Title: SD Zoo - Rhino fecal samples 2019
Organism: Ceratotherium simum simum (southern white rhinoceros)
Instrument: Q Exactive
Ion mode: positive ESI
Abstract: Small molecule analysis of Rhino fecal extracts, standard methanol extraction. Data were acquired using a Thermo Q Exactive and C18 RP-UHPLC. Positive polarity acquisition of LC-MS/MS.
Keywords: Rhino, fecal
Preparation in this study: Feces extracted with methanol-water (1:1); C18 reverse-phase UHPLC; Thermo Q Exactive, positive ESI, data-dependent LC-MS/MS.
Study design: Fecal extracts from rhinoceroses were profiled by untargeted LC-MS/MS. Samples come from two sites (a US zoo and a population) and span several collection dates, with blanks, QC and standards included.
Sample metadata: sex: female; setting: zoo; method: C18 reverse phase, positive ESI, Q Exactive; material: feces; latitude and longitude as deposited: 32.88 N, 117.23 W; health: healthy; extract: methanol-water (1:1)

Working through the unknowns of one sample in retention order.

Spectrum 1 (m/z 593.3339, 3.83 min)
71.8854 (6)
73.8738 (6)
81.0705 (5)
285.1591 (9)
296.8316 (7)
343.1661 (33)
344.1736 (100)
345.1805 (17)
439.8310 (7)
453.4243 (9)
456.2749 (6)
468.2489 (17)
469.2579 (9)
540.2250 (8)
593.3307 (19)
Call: Likely formula C33H44N4O6 ([M+H]+, ion C33H45N4O6+). Likely class: Tetrapyrroles and derivatives.
Structure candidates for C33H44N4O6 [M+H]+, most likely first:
CCC1=C(C)C(Cc2[nH]c(C=C3N=C(CC4NC(=O)C(C)C4CC)C(C)=C3CCC(=O)O)c(CCC(=O)O)c2C)NC1=O (in silico) 16%
something else 84%
Assigned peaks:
593.3307 precursor
468.2489 C26H34N3O5+
456.2749 C27H38NO5+
345.1805 C19H25N2O4+
344.1736 C19H24N2O4+•
343.1661 C19H23N2O4+
285.1591 C17H21N2O2+
81.0705 C6H9+

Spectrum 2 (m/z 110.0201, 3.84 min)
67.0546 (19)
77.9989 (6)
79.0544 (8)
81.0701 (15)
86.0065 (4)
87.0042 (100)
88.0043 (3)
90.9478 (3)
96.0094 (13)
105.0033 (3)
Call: Likely magnesium adduct ion: MgC2H4N3O+. A better scan would help confirm this.

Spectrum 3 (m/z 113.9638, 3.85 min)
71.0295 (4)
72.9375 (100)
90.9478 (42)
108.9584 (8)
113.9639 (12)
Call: Likely iron adduct ion: FeC2H4NO+.

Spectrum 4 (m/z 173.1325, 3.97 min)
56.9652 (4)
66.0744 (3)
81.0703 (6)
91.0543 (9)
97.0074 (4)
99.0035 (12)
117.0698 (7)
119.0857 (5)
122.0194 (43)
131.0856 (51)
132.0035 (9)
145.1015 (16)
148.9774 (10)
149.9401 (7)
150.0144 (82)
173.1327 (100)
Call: The ion is C13H17+.

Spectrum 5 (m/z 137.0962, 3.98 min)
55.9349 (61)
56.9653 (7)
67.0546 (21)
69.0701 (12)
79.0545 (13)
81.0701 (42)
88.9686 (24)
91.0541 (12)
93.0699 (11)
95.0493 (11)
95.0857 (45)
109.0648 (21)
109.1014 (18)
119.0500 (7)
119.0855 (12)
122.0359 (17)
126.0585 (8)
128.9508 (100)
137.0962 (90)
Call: The ion is C9H13O+.
Assigned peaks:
137.0962 precursor
119.0855 C9H11+
109.1014 C8H13+
109.0648 C7H9O+
95.0857 C7H11+
95.0493 C6H7O+
93.0699 C7H9+
91.0541 C7H7+
81.0701 C6H9+
79.0545 C6H7+
69.0701 C5H9+
67.0546 C5H7+

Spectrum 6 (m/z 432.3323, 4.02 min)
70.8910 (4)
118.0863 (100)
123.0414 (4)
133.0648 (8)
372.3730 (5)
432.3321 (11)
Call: Tentative composition C23H46NO6+. Another ion of the same compound would help confirm this.
Assigned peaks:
432.3321 precursor
133.0648 C9H9O+
118.0863 C5H12NO2+

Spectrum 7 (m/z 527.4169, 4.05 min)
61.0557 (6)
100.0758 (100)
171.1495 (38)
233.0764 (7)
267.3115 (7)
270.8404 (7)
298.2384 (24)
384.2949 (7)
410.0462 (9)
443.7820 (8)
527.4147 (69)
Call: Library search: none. Tentative formulas, best first: C28H55N4O5+ 0.26. Small ions: 171.1495 C9H19N2O+, 100.0758 C5H10NO+.

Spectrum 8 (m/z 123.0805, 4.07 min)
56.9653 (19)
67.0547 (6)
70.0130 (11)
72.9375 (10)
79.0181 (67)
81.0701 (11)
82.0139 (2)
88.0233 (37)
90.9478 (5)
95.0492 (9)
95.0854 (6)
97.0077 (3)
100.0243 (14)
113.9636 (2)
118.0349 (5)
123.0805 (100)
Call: Likely formula C8H10O ([M+H]+, ion C8H11O+).

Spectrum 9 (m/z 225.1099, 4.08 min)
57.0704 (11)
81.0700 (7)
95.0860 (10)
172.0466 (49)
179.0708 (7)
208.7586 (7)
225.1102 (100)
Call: The ion is C10H18NaO4+. Another ion of the same compound would help confirm this.

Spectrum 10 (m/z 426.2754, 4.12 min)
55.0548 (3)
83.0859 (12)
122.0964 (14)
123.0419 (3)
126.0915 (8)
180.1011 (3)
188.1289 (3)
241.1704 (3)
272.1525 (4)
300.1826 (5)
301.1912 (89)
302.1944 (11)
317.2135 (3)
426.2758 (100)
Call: Tentative composition C25H36N3O3+.
Assigned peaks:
426.2758 precursor
301.1912 C18H25N2O2+
126.0915 C7H12NO+
122.0964 C8H12N+
83.0859 C6H11+

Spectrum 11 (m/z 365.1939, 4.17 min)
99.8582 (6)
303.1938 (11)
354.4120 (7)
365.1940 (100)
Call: Tentative composition C18H30NaO6+.

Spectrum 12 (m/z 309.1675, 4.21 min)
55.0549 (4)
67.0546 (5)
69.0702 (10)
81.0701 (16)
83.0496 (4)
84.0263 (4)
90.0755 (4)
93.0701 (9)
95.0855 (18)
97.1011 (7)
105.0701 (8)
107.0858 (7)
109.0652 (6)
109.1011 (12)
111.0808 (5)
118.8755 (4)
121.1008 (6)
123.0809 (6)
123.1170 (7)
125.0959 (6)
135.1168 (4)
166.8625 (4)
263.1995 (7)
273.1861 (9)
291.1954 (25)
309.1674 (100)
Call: Likely formula C15H26O5 ([M+Na]+, ion C15H26NaO5+).
Assigned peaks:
309.1674 precursor
135.1168 C10H15+
125.0959 C8H13O+
123.1170 C9H15+
123.0809 C8H11O+
121.1008 C9H13+
111.0808 C7H11O+
109.1011 C8H13+
109.0652 C7H9O+
107.0858 C8H11+
105.0701 C8H9+
97.1011 C7H13+
95.0855 C7H11+
93.0701 C7H9+
83.0496 C5H7O+
81.0701 C6H9+
69.0702 C5H9+
67.0546 C5H7+
55.0549 C4H7+

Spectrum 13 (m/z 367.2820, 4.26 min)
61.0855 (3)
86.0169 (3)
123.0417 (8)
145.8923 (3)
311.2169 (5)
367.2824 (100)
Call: Tentative composition C20H40NaO4+.

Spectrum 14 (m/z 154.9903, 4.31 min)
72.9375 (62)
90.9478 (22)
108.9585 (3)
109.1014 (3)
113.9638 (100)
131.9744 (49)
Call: Reads as inorganic or metal-containing ion.

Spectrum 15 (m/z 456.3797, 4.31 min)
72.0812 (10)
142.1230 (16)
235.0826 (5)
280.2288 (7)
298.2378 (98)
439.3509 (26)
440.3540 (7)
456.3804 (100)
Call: Likely formula C25H49N3O4 ([M+H]+, ion C25H50N3O4+).
Assigned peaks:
456.3804 precursor
298.2378 C17H32NO3+
142.1230 C8H16NO+
72.0812 C4H10N+

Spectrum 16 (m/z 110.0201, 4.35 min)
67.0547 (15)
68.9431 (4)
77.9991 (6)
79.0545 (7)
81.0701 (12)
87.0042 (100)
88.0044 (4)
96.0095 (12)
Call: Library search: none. Formula: undetermined.
